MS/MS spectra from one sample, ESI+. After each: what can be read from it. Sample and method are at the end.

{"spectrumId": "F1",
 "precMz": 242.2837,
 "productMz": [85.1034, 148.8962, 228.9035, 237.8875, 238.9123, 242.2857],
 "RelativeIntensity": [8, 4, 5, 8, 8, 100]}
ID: Ion formula C16H36N+; adduct and structure open. It comes off at 283 s.

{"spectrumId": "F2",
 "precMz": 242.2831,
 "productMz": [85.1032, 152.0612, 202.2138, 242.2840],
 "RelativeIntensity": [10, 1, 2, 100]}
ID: Best ion formula, uncertain: C16H36N+. It comes off at 382 s.

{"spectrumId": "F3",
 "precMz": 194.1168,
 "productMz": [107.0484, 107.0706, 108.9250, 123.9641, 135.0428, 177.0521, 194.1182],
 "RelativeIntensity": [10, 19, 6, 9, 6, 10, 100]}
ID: Ion formula C11H16NO2+; adduct and structure open. It comes off at 210 s.

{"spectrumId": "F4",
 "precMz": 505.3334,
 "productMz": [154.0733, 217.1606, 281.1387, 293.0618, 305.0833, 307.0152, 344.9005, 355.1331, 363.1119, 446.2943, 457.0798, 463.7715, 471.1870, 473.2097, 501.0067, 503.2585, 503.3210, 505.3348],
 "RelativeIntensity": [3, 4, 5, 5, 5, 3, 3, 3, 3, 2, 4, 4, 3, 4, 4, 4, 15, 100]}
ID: Best ion formula, uncertain: C34H41N4+. This scan alone may not settle the call. It comes off at 183 s.

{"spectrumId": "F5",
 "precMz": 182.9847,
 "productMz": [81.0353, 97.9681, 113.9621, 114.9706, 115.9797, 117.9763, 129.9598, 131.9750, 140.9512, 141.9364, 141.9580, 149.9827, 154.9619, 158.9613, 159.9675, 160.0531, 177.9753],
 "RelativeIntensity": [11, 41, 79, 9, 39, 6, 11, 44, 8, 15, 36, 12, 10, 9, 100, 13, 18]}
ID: Reads as inorganic or metal-containing ion. It comes off at 160 s.

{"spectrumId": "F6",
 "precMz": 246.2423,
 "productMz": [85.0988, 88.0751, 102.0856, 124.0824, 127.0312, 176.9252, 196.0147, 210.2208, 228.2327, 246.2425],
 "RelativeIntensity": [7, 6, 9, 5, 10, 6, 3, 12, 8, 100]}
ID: Ion formula C14H32NO2+; adduct and structure open. It comes off at 195 s.

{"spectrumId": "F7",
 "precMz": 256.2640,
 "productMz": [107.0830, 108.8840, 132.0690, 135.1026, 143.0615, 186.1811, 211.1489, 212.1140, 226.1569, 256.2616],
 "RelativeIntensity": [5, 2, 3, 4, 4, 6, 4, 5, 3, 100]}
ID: Best ion formula, uncertain: C16H34NO+. This scan alone may not settle the call. It comes off at 359 s.

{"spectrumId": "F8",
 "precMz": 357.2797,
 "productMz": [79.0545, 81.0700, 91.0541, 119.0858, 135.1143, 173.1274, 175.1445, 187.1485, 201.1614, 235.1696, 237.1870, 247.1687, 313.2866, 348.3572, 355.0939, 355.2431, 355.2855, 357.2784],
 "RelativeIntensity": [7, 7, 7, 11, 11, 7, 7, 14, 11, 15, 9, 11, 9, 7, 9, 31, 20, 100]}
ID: Best ion formula, uncertain: C24H37O2+. This scan alone may not settle the call. It comes off at 413 s.

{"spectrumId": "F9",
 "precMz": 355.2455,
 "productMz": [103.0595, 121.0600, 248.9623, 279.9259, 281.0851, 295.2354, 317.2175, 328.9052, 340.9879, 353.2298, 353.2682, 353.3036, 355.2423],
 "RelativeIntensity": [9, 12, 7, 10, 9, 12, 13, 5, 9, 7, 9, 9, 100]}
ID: Best ion formula, uncertain: C18H36NaO5+. Another ion of the same compound would help confirm this. It comes off at 211 s.

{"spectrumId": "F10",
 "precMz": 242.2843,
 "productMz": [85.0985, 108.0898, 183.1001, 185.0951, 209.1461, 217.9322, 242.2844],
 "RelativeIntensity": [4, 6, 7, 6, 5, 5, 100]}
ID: Ion formula C16H36N+; adduct and structure open. It comes off at 409 s.

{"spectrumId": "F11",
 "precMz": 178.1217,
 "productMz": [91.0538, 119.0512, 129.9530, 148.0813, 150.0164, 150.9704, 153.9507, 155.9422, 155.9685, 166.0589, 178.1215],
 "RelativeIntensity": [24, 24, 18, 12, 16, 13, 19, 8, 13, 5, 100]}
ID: Best ion formula, uncertain: C11H16NO+. This scan alone may not settle the call. It comes off at 163 s.

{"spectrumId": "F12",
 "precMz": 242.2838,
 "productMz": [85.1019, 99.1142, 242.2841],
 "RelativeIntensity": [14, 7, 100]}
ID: Ion formula C16H36N+; adduct and structure open. Likely class: Organonitrogen compounds. This scan alone may not settle the call. It comes off at 390 s.
Peak assignments: 85.1019 = C6H13+; 242.2841 = C16H36N+ (precursor)

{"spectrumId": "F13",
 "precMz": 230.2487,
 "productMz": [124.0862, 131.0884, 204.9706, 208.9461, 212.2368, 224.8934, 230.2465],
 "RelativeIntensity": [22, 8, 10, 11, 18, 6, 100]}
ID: Best ion formula, uncertain: C14H32NO+. This scan alone may not settle the call. It comes off at 236 s.

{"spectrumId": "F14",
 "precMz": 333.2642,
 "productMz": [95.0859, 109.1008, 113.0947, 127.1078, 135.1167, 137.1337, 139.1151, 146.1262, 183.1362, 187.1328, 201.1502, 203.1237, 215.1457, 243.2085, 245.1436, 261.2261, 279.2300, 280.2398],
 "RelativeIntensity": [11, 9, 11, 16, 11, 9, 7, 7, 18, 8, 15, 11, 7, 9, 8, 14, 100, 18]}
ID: Likely formula C18H36O5 ([M+H]+, ion C18H37O5+). It comes off at 212 s.
Peak assignments: 95.0859 = C7H11+; 109.1008 = C8H13+; 135.1167 = C10H15+; 187.1328 = C10H19O3+; 279.2300 = C18H31O2+ (loss of 3 H2O)
Possible structures for C18H36O5 [M+H]+ (probability): Isophloionolic acid, O=C(O)CCCCCCCC(O)C(O)CCCCCCCCO, p=0.14; 9,10,13-trihydroxystearic acid, CCCCCC(O)CCC(O)C(O)CCCCCCCC(=O)O, p=0.07; 9,10,12-trihydroxyoctadecanoic acid, CCCCCCC(O)CC(O)C(O)CCCCCCCC(=O)O, p=0.05; 9,10,14-trihydroxyoctadecanoic acid, CCCCC(O)CCCC(O)C(O)CCCCCCCC(=O)O, p=0.03; other, p=0.71

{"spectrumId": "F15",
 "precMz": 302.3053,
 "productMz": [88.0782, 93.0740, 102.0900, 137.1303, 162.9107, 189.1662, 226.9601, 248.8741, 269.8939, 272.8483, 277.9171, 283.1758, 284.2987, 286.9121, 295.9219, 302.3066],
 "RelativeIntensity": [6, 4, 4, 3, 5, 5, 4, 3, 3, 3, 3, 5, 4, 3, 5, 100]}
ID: Ion formula C18H40NO2+; adduct and structure open. It comes off at 276 s.

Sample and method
MS platform: maXis
Run type: blank
Project: AMG 500 09202016
Tags: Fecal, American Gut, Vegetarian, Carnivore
